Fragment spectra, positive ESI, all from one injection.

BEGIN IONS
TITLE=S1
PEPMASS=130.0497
56.0496 2
70.9796 9
84.0112 10
84.0443 100 C4H6NO+ loss of CH2O2
84.0807 2
88.9525 12
88.9901 11
102.0218 14
107.0007 8
112.0061 4
113.1152 5
130.0497 12 C5H8NO3+ precursor
END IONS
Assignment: C5H8NO3+; most likely C5H7NO3 as [M+H]+. No structure assigned. Likely class: Carboxylic acids and derivatives. Retention 45 s.
Chance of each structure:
- 0.46 Pyroglutamic acid, O=C1CCC(C(=O)O)N1 as [M+H]+
- 0.10 glutamic acid, NC(CCC(=O)O)C(=O)O as [M+H-H2O]+
- 0.06 4-hydroxy-2,3-dihydro-1H-pyrrole-2-carboxylic acid, O=C(O)C1CC(O)=CN1 as [M+H]+
- 0.38 none of these

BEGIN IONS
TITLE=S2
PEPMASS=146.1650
55.0543 6 C4H7+ loss of C3H13N3
58.0653 6 C3H8N+ loss of C4H12N2
69.0336 3
72.0444 6
72.0807 100 C4H10N+ loss of C3H10N2
75.0916 7 C3H11N2+ loss of C4H9N
80.0493 3
81.0334 5
82.0650 7
83.0489 7
84.0443 7
84.0806 5
86.0600 13
87.0441 24
100.0393 8
100.0755 22
101.0598 7
104.0703 6
110.0598 3
111.0437 3
112.1118 24
128.0339 14
128.0706 13
128.0808 3
128.1068 5
129.0548 3
129.1387 11 C7H17N2+ loss of NH3
146.1644 10 C7H20N3+ precursor
END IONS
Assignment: Likely spermidine, NCCCCNCCCN or a close isomer (C7H19N3, [M+H]+). Likely class: Organonitrogen compounds. Retention 56 s.
Chance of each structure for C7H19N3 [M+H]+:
- 0.44 spermidine, NCCCCNCCCN
- 0.56 none of these

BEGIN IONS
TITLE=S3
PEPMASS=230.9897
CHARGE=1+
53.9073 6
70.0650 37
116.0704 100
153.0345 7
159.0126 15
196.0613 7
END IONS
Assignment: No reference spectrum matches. No confident formula. Retention 60 s.

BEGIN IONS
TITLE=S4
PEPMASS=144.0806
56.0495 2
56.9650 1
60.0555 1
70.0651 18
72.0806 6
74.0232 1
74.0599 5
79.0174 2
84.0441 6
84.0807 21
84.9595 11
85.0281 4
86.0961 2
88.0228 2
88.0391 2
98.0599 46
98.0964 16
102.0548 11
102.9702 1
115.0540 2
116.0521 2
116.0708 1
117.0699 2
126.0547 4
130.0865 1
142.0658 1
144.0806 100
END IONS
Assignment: Ion formula C10H10N+; adduct and structure open. Another ion of the same compound would help confirm this. Retention 75 s.

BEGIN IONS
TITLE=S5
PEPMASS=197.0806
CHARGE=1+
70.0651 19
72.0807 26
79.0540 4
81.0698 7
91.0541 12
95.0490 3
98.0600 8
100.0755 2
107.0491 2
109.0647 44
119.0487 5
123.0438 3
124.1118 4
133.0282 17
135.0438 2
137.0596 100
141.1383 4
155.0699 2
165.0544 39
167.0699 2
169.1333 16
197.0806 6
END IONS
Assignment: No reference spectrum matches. No confident formula. Precursor loses CH4O to 165.0544, C2H4O2 to 137.0596. Small ions: 137.0596 C8H9O2+, 109.0647 C7H9O+, 91.0541 C7H7+, 81.0698 C6H9+. Retention 94 s.

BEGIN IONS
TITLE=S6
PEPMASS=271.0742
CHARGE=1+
134.0596 7 C8H8NO+
149.0711 3
150.0546 18 C8H8NO2+
152.0703 100 C8H10NO2+
163.0865 4 C9H11N2O+
166.0736 3
175.0863 6 C10H11N2O+ loss of CH4O3S
176.0940 23 C10H12N2O+•
209.0742 2
219.0760 18 C11H11N2O3+ loss of H4OS
220.0836 4
227.0844 18 C10H15N2O2S+ loss of CO2
237.0865 13 C11H13N2O4+ loss of H2S
271.0741 23 C11H15N2O4S+ precursor
END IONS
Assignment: [M+H]+ of C11H14N2O4S; best candidate, uncertain: Cc1ncc(CO)c(C2NC(C(=O)O)CS2)c1O. Retention 117 s.
Chance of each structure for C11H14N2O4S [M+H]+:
- 0.55 Cc1ncc(CO)c(C2NC(C(=O)O)CS2)c1O
- 0.07 Cc1ncc(CO)c(C=NC(CS)C(=O)O)c1O (in silico)
- 0.38 none of these

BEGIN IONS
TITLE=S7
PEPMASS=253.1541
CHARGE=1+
72.0807 47 C4H10N+ from *CCCCN
73.0646 3
89.1071 2
123.0439 16 C7H7O2+ from *Cc1ccc(O)c(O)c1
165.0544 25 C9H9O3+ from *C(=O)CCc1ccc(O)c(O)c1
236.1276 100 C13H18NO3+ loss of NH3
253.1542 22 C13H21N2O3+ precursor
END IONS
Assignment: [M+H]+ of C13H20N2O3, probably N-(4-aminobutyl)-3-(3,4-dihydroxyphenyl)propanimidic acid, NCCCCNC(=O)CCc1ccc(O)c(O)c1. Retention 121 s.
Chance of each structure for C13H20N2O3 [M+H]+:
- 0.77 N-(4-aminobutyl)-3-(3,4-dihydroxyphenyl)propanimidic acid, NCCCCNC(=O)CCc1ccc(O)c(O)c1
- 0.23 none of these

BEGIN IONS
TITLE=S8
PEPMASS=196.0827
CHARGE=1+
72.9370 3
113.9635 13
131.9739 5
152.0559 3 C5H6N5O+ loss of C2H4O
155.0814 3
165.0645 7
178.0578 5
181.0591 78 C6H7N5O2+•
196.0826 100 C7H10N5O2+ precursor
END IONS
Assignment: Tentative composition C7H10N5O2+. Retention 124 s.
Chance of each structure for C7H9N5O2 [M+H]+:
- 0.05 COc1nc2nc(N)[nH]c2c(=O)n1C (in silico)
- 0.04 6-Methoxy-7-methyl-8-oxoguanine, COc1nc(=N)[nH]c2nc(O)n(C)c12
- 0.04 2-amino-6-methoxy-9-methyl-7H-purin-8-one, COc1nc(N)nc2c1[nH]c(=O)n2C
- 0.03 6-amino-2-methoxy-7-methyl-9H-purin-8-one, COc1nc(N)c2c(n1)[nH]c(=O)n2C
- 0.84 none of these

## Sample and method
Organism: Nicotiana benthamiana
Instrument: Q Exactive
Genotype: transient expression of CYP719A26
Data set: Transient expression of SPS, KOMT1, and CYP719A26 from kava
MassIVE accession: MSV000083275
